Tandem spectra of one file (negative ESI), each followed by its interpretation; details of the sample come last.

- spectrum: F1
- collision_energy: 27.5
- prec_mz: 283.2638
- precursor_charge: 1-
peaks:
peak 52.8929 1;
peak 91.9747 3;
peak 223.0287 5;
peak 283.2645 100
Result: Ion formula probably C18H35O2-. A better scan would help confirm this. It comes off at 235 s.

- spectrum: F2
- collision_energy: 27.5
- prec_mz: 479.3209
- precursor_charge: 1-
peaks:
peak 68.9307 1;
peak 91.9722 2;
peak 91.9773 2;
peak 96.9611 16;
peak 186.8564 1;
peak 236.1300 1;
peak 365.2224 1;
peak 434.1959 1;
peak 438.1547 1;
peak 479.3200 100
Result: [M-H]- of C28H48O4S; a weak lead is CC(C)C(C)CCC(C)C1CCC2C3CC=C4CC(OS(=O)(=O)O)CCC4(C)C3CCC12C or something close to it. A better scan would help confirm this. It comes off at 322 s.
Ranked candidates for C28H48O4S [M-H]-: 0.16 CC(C)C(C)CCC(C)C1CCC2C3CC=C4CC(OS(=O)(=O)O)CCC4(C)C3CCC12C | 0.05 CC1CCC2(C)C(=CCC3C2CCC2(C)C(C(C)CCC(OS(=O)(=O)O)C(C)C)CCC32)C1 | 0.04 C=C(CCC(C)C1CCC2C3CCC4CC(OS(=O)(=O)O)CCC4(C)C3CCC12C)C(C)C | 0.75 none of these

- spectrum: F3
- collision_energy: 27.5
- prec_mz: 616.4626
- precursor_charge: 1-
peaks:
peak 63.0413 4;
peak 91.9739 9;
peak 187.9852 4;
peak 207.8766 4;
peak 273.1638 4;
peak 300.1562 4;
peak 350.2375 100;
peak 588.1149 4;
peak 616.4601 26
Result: Formula candidates: C34H66NO6S- 0.10. It comes off at 387 s.

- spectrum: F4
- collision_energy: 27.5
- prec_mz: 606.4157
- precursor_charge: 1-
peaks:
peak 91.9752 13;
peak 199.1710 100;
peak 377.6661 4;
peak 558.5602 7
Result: A weak lead: PE 26:0, C31H62NO8P, [M-H]-. It comes off at 291 s.

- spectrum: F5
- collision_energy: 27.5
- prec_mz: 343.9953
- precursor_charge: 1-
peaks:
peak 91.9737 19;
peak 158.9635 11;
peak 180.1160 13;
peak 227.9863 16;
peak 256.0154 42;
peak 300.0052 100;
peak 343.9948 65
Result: Formula candidates: C7H11N3O9PS- 0.16. Neutral losses: CO2 to 300.0052. It comes off at 322 s.

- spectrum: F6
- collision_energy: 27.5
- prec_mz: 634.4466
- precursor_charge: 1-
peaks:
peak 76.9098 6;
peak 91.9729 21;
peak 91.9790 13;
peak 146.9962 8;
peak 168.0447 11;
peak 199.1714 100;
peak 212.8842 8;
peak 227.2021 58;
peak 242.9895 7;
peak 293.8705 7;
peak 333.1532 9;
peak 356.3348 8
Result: Likely formula C33H66NO8P ([M-H]-, ion C33H65NO8P-). Class: Glycerophospholipids. A better scan would help confirm this. It comes off at 346 s.

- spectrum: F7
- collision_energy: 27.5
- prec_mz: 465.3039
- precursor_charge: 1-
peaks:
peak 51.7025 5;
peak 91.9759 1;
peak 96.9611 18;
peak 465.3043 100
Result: [M-H]- of C27H46O4S; probably cholesterol sulfate, CC(C)CCCC(C)C1CCC2C3CC=C4CC(OS(=O)(=O)O)CCC4(C)C3CCC12C or a near isomer. Class: Steroids and steroid derivatives. It comes off at 301 s.
Ranked candidates for C27H46O4S [M-H]-: 0.41 cholesterol sulfate, CC(C)CCCC(C)C1CCC2C3CC=C4CC(OS(=O)(=O)O)CCC4(C)C3CCC12C | 0.05 CC(CCC(C)(C)C)C1CCC2C3CC=C4CC(OS(=O)(=O)O)CCC4(C)C3CCC12C | 0.54 none of these

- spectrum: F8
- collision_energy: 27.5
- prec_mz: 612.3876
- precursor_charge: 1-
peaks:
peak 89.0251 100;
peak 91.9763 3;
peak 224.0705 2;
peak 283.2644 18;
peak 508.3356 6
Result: Ion formula probably C29H59NO10P-. This ion alone may not settle the call. It comes off at 239 s.

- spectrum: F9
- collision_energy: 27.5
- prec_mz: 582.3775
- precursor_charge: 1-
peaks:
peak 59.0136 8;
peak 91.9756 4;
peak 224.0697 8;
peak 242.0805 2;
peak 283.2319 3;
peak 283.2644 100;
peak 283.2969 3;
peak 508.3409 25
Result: A weak lead: LPC 18:0, C26H54NO7P, [M+CH3COO]-. It comes off at 237 s.

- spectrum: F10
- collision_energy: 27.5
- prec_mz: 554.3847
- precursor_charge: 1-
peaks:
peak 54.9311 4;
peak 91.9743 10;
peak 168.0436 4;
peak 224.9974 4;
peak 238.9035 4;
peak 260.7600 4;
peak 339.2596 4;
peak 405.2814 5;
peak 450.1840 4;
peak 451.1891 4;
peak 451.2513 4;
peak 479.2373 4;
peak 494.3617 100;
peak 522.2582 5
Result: A weak lead: LPC O-18:0, C26H56NO6P, [M+HCOO]-. A better scan would help confirm this. It comes off at 266 s.

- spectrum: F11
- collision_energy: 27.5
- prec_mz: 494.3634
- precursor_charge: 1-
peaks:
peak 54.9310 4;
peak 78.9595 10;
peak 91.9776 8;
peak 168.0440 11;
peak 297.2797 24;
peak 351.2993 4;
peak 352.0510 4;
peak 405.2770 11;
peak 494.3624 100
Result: Ion formula probably C25H53NO6P-. It comes off at 266 s.
Ranked candidates for C25H54NO6P [M-H]-: 0.17 CCCCCCCCCCCCCCCCCCOCC(O)COP(=O)(O)OCCN(C)C | 0.83 none of these

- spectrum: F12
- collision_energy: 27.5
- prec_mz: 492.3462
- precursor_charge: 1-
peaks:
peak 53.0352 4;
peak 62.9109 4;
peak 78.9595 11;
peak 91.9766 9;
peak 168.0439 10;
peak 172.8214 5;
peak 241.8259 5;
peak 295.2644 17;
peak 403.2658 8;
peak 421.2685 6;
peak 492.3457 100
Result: Ion formula probably C25H51NO6P-. It comes off at 228 s.

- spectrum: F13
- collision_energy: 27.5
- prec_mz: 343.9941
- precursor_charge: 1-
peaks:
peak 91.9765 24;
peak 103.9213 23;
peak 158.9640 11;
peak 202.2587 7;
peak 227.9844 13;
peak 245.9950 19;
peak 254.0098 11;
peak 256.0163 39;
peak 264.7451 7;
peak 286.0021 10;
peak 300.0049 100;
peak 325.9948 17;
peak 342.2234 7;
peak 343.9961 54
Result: Formula candidates: C8H12NO10P2- 0.82. The first would be C8H13NO10P2 as [M-H]-. Neutral losses: CO2 to 300.0049. It comes off at 214 s.

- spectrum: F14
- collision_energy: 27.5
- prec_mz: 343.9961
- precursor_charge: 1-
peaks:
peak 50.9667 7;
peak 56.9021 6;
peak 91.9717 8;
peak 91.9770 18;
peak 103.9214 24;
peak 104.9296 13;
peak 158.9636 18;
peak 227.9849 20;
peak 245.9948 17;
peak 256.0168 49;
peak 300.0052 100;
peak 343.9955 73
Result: Formula candidates: C7H11N3O9PS- 0.09. It comes off at 279 s.

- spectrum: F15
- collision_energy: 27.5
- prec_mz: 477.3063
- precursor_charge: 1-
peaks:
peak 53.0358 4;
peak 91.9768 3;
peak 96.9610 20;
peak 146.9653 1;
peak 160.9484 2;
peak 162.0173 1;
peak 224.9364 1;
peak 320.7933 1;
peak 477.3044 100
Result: Ion formula probably C28H45O4S-. A better scan would help confirm this. It comes off at 279 s.
Ranked candidates for C28H46O4S [M-H]-: 0.20 24-methylene-cholesterol sulfate, C=C(CCC(C)C1CCC2C3CC=C4CC(OS(=O)(=O)O)CCC4(C)C3CCC12C)C(C)C | 0.04 C=CC(C)CCCC(C)C1CCC2C3CC=C4CC(OS(=O)(=O)O)CCC4(C)C3CCC12C | 0.76 none of these

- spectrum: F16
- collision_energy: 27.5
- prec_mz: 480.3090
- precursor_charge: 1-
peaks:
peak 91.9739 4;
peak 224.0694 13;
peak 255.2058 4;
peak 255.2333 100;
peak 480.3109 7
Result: Likely formula C23H48NO7P ([M-H]-, ion C23H47NO7P-). A better scan would help confirm this. It comes off at 225 s.
Ranked candidates for C23H48NO7P [M-H]-: 0.18 CCCCCCCCCCCCCCCC(=O)OCC(O)COP(=O)(O)OCCN(C)C | 0.04 CCCCCCCCCCCCCCCC(=O)OC(COCC)COP(=O)(O)OCCN | 0.78 none of these

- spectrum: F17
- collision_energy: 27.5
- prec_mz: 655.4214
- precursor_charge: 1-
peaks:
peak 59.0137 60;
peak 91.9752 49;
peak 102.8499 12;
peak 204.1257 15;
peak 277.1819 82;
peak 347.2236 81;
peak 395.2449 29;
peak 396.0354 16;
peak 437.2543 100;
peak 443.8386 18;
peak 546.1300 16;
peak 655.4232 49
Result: [M-H]- of C39H60O8; a weak lead is CC(C)(C)c1cc(CCC(=O)OCC(CO)(CO)COC(=O)CCc2cc(C(C)(C)C)c(O)c(C(C)(C)C)c2)cc(C(C)(C)C)c1O or something close to it. Class: Benzene and substituted derivatives. It comes off at 217 s.
Ranked candidates for C39H60O8 [M-H]-: 0.48 CC(C)(C)c1cc(CCC(=O)OCC(CO)(CO)COC(=O)CCc2cc(C(C)(C)C)c(O)c(C(C)(C)C)c2)cc(C(C)(C)C)c1O | 0.52 none of these

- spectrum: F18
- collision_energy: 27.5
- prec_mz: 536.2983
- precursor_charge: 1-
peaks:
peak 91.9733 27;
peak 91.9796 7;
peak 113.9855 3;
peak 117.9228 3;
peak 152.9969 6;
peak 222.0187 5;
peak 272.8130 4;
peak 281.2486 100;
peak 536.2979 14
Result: Likely formula C25H48NO9P ([M-H]-, ion C25H47NO9P-). Class: Glycerophospholipids. It comes off at 211 s.
Ranked candidates for C25H48NO9P [M-H]-: 0.35 CCCCCCCCC=CCCCCCCCC(=O)OCC(O)COP(=O)(O)OCC(N)C(=O)OC | 0.08 CCCCCCCCC=CCCCCCCCC(=O)OC(COC)COP(=O)(O)OCC(N)C(=O)O | 0.07 CCCCCCCCC=CCCCCCCCC(=O)OCC(COC)OP(=O)(O)OCC(N)C(=O)O | 0.05 CCCCCCCCC=CCCCCCCCC(=O)OCC(COP(=O)(O)OCC(N)C(=O)O)OC | 0.45 none of these

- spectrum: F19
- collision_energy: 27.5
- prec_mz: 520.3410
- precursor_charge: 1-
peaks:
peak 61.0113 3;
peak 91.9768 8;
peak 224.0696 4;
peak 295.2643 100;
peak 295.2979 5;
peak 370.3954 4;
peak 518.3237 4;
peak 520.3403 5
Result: Ion formula probably C26H51NO7P-. It comes off at 226 s.

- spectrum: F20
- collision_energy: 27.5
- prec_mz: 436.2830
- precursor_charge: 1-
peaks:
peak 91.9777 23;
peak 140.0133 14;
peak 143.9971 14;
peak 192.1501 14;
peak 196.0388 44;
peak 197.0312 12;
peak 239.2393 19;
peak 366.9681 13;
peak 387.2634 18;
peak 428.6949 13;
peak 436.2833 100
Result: Composition C21H43NO6P-; not identified further. A better scan would help confirm this. It comes off at 225 s.

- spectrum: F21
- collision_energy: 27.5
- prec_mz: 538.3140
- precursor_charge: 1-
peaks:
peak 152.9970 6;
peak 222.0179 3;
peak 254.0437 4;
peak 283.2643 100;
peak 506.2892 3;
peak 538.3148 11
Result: Likely formula C25H50NO9P ([M-H]-, ion C25H49NO9P-). Class: Glycerophospholipids. It comes off at 244 s.
Ranked candidates for C25H50NO9P [M-H]-: 0.22 CCCCCCCCCCCCCCCCCC(=O)OCC(O)COP(=O)(O)OCC(N)C(=O)OC | 0.05 CCCCCCCCCCCCCCCCCC(=O)OCC(COP(=O)(O)OCC(N)C(=O)O)OC | 0.73 none of these

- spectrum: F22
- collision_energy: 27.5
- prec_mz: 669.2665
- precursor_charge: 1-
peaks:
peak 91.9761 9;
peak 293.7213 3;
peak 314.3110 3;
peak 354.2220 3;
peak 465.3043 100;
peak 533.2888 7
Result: Formula candidates: C32H46O13P- 0.33. It comes off at 305 s.

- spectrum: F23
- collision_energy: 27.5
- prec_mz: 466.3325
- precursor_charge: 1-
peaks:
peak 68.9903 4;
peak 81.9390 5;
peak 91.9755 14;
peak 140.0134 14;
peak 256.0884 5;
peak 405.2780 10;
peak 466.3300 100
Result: Ion formula probably C23H49NO6P-. A better scan would help confirm this. It comes off at 271 s.

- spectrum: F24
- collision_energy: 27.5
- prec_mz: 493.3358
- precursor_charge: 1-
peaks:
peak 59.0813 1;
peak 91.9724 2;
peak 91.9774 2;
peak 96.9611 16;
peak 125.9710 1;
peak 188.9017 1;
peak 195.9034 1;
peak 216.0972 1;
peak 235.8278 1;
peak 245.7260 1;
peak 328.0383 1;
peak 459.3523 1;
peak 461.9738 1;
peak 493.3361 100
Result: [M-H]- of C29H50O4S; probably beta-Sitosteryl sulfate, CCC(CCC(C)C1CCC2C3CC=C4CC(OS(=O)(=O)O)CCC4(C)C3CCC12C)C(C)C or a near isomer. Class: Steroids and steroid derivatives. A better scan would help confirm this. It comes off at 342 s.
Ranked candidates for C29H50O4S [M-H]-: 0.27 beta-Sitosteryl sulfate, CCC(CCC(C)C1CCC2C3CC=C4CC(OS(=O)(=O)O)CCC4(C)C3CCC12C)C(C)C | 0.08 CCC(CCC(C)C1CCC2C3=CCC4CC(OS(=O)(=O)O)CCC4(C)C3CCC21C)C(C)C | 0.05 CC(C)CCCC(C)C1CCC2(C)C3CC=C4CC(OS(=O)(=O)O)CCC4(C)C3(C)CCC12C | 0.03 CCC(CCC(C)C1CCC2C3C=CC4CC(OS(=O)(=O)O)CCC4(C)C3CCC12C)C(C)C | 0.57 none of these

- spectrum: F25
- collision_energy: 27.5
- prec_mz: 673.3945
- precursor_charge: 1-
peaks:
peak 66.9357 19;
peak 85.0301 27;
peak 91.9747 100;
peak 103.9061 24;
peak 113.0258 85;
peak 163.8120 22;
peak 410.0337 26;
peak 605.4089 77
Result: Formula candidates: C38H57O10- 0.18. Small ions: 113.0258 C5H5O3-, 85.0301 C4H5O2-. It comes off at 344 s.

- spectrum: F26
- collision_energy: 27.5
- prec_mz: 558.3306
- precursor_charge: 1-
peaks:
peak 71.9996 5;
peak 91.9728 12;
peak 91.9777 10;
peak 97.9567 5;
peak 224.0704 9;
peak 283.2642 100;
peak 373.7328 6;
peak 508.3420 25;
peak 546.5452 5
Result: Probably LPC 18:0, C26H54NO7P, as [M+Cl]-. It comes off at 241 s.

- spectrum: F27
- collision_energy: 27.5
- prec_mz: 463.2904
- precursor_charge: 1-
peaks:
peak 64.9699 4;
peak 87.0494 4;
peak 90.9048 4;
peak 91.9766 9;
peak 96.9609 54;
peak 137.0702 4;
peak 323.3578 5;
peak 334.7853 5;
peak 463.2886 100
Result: Ion formula probably C27H43O4S-. A better scan would help confirm this. It comes off at 282 s.
Ranked candidates for C27H44O4S [M-H]-: 0.22 Vitamin D3 sulfoconjugate, C=C1CCC(OS(=O)(=O)O)CC1=CC=C1CCCC2(C)C1CCC2C(C)CCCC(C)C | 0.07 cholesta-5,7-dien-3beta-ol 3-sulfate, CC(C)CCCC(C)C1CCC2C3=CC=C4CC(OS(=O)(=O)O)CCC4(C)C3CCC21C | 0.03 CC(C)=CCCC(C)C1CCC2C3CC=C4CC(OS(=O)(=O)O)CCC4(C)C3CCC12C | 0.03 CC(C)CCCC(C)C1CCC2C3=C(CCC21C)C1(C)CCC(OS(=O)(=O)O)CC1C=C3 | 0.65 none of these

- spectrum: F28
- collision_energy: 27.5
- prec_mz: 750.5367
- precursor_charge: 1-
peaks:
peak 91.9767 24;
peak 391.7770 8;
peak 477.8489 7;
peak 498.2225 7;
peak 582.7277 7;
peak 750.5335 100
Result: Ion formula probably C39H76NO12-. This ion alone may not settle the call. It comes off at 381 s.

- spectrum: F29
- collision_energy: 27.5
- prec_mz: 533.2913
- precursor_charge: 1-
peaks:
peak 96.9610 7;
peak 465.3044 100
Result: [M-H+HCOONa]- of C27H46O4S; probably cholesterol sulfate, CC(C)CCCC(C)C1CCC2C3CC=C4CC(OS(=O)(=O)O)CCC4(C)C3CCC12C or a near isomer. Class: Steroids and steroid derivatives. This ion alone may not settle the call. It comes off at 305 s.

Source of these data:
Mass spectrometer: Thermo Q Exactive Orbitrap
Run type: pooled QC
Sample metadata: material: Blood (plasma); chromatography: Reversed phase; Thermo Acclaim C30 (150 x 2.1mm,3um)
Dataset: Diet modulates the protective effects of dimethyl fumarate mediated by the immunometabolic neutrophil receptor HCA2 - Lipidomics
